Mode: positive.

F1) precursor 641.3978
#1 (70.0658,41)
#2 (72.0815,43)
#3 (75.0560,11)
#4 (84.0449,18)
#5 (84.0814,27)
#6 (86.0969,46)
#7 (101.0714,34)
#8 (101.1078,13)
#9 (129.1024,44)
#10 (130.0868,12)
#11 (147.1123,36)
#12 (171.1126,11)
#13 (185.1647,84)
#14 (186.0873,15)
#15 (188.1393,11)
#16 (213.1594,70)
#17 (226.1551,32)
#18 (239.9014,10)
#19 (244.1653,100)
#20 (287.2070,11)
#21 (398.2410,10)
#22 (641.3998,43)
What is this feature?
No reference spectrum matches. No confident formula. Low-mass fragments fit 130.0868 C6H12NO2+, 129.1024 C6H13N2O+, 101.1078 C5H13N2+, 101.0714 C4H9N2O+, 86.0969 C5H12N+, 84.0814 C5H10N+, 84.0449 C4H6NO+, 72.0815 C4H10N+, 70.0658 C4H8N+. Retention 0.6 min.

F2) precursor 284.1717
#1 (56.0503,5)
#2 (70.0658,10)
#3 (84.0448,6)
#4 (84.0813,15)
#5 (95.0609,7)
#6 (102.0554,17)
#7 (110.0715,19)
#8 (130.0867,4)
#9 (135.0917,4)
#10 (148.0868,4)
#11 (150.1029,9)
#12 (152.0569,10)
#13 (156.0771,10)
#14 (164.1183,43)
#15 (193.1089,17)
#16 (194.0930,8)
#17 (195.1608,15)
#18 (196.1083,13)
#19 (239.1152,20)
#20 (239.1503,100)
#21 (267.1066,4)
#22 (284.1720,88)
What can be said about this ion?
Tentative composition C12H22N5O3+. Retention 0.3 min.
Peaks: m/z 56.0503 C3H6N+; m/z 70.0658 C4H8N+; m/z 84.0448 C4H6NO+; m/z 84.0813 C5H10N+; m/z 95.0609 C5H7N2+; m/z 102.0554 C4H8NO2+; m/z 110.0715 C5H8N3+; m/z 130.0867 C6H12NO2+; m/z 135.0917 C8H11N2+; m/z 150.1029 C8H12N3+; m/z 152.0569 C5H6N5O+; m/z 156.0771 C6H10N3O2+; m/z 164.1183 C9H14N3+; m/z 193.1089 C9H13N4O+ (loss of C3H9NO2); m/z 194.0930 C9H12N3O2+ (loss of C3H10N2O); m/z 195.1608 C10H19N4+ (loss of C2H3NO3); m/z 196.1083 C9H14N3O2+ (loss of C3H8N2O); m/z 239.1503 C11H19N4O2+ (loss of CH3NO); m/z 284.1720 C12H22N5O3+ precursor

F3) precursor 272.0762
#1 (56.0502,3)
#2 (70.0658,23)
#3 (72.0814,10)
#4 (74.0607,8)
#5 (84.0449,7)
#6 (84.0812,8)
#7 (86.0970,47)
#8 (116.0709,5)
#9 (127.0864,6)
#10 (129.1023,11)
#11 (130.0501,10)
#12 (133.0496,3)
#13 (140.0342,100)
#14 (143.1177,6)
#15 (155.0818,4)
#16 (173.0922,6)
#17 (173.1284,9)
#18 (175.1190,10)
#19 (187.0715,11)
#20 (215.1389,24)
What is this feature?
Ion C11H14NO7+, likely [M+H]+ of C11H13NO7; structure open. Retention 0.5 min.
Peaks: m/z 70.0658 C4H8N+; m/z 72.0814 C4H10N+; m/z 74.0607 C3H8NO+; m/z 84.0449 C4H6NO+; m/z 84.0812 C5H10N+; m/z 116.0709 C5H10NO2+; m/z 130.0501 C5H8NO3+; m/z 140.0342 C6H6NO3+

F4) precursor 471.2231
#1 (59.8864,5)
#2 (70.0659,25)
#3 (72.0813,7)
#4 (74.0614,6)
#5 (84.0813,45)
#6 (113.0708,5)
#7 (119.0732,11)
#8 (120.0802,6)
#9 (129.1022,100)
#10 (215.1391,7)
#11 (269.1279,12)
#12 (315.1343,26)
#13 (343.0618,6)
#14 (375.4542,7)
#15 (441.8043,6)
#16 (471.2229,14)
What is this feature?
Ion C24H31N4O6+, likely [M+H]+ of C24H30N4O6; structure open. Retention 0.6 min.
Peaks: m/z 70.0659 C4H8N+; m/z 72.0813 C4H10N+; m/z 84.0813 C5H10N+; m/z 113.0708 C5H9N2O+; m/z 119.0732 C8H9N+•; m/z 120.0802 C8H10N+; m/z 129.1022 C6H13N2O+; m/z 215.1391 C10H19N2O3+; m/z 269.1279 C16H17N2O2+; m/z 315.1343 C17H19N2O4+; m/z 471.2229 C24H31N4O6+ precursor

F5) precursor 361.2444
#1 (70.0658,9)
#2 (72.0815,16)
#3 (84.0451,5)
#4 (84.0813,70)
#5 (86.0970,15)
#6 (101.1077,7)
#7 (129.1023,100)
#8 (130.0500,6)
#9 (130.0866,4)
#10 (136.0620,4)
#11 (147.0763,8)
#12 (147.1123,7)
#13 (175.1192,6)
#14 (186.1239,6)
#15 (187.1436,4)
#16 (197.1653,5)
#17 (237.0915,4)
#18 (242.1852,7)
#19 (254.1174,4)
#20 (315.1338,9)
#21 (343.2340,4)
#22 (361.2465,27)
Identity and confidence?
Tentatively Leu-Lys-Thr, CC(C)CC(N)C(=O)NC(CCCCN)C(=O)NC(C(=O)O)C(C)O or a related isomer (C16H32N4O5, [M+H]+). Retention 0.4 min.
Peaks: m/z 70.0658 C4H8N+; m/z 72.0815 C4H10N+; m/z 84.0451 C4H6NO+; m/z 84.0813 C5H10N+; m/z 86.0970 C5H12N+; m/z 101.1077 C5H13N2+; m/z 129.1023 C6H13N2O+; m/z 130.0500 C5H8NO3+; m/z 130.0866 C6H12NO2+; m/z 147.0763 C5H11N2O3+; m/z 147.1123 C6H15N2O2+; m/z 175.1192 C6H15N4O2+; m/z 186.1239 C8H16N3O2+; m/z 197.1653 C11H21N2O+; m/z 343.2340 C16H31N4O4+ (loss of H2O); m/z 361.2465 C16H33N4O5+ precursor

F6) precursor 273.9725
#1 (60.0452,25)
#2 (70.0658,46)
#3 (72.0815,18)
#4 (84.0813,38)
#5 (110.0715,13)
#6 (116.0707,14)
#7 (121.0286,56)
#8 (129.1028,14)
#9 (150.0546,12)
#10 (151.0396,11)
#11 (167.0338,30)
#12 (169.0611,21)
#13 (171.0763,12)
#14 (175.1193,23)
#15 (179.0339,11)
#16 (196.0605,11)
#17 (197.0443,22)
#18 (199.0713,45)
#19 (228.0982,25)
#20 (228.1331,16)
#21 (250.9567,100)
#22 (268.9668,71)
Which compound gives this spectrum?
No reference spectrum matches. No confident formula. Low-mass fragments fit 70.0658 C4H8N+. Retention 0.3 min.

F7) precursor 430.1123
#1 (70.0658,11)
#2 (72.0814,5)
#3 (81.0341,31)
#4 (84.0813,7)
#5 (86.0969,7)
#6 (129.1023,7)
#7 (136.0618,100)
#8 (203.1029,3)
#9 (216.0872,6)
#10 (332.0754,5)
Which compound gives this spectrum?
Tentative composition C15H21N5O8P+. Retention 0.5 min.
Peaks: m/z 70.0658 C4H8N+; m/z 72.0814 C4H10N+; m/z 81.0341 C5H5O+; m/z 84.0813 C5H10N+; m/z 86.0969 C5H12N+; m/z 129.1023 C6H13N2O+; m/z 136.0618 C5H6N5+; m/z 216.0872 C9H14NO5+; m/z 332.0754 C10H15N5O6P+ (loss of C5H6O2)

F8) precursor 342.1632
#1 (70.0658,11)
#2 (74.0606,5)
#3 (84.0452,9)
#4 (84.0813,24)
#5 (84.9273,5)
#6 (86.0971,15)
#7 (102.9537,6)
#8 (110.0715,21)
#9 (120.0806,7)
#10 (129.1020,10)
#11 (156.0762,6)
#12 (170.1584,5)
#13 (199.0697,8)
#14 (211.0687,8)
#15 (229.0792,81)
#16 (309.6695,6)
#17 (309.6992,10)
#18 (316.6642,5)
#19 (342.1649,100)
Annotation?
Tentative composition C13H25N3NaO6+. Another ion of the same compound would help confirm this. Retention 0.6 min.
Peaks: m/z 70.0658 C4H8N+; m/z 74.0606 C3H8NO+; m/z 84.0452 C4H6NO+; m/z 84.0813 C5H10N+; m/z 86.0971 C5H12N+; m/z 110.0715 C5H8N3+; m/z 120.0806 C8H10N+; m/z 129.1020 C6H13N2O+; m/z 156.0762 C6H10N3O2+; m/z 199.0697 C6H12N2NaO4+; m/z 211.0687 C7H12N2NaO4+; m/z 229.0792 C7H14N2NaO5+; m/z 342.1649 C13H25N3NaO6+ precursor

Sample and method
Organism: Homo sapiens
Acquired on: Q Exactive
Run details: method: C18 reverse phase, ESI positive, Q Exactive; material: feces; clinical group: rheumatoid arthritis; extract: methanol-water (1:1); time: visit T3; treatment: anti-inflammatory diet
Data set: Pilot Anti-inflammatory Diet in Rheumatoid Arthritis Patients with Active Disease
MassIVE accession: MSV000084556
